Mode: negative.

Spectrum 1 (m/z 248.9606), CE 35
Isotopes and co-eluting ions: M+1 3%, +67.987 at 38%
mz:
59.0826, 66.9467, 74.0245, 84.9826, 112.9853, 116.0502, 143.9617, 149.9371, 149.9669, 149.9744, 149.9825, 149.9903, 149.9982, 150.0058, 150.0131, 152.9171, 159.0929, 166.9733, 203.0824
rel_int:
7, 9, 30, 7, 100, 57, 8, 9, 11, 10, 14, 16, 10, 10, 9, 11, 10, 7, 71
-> Likely inorganic or metal-containing ion. This scan alone may not settle the call. Elutes at 322 s.

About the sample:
Species: Homo sapiens
Mass spectrometer: Thermo Fusion Tribrid Orbitrap
Sample metadata: treatment: after FMT-AID; clinical group: ulcerative colitis; material: colon biopsy; chromatography: Reversed phase; ACQUITY UPLC CSH C18 (100 x 1 mm, 1.7 um); factor: Post-FMT; sample source: Biopsy
Study: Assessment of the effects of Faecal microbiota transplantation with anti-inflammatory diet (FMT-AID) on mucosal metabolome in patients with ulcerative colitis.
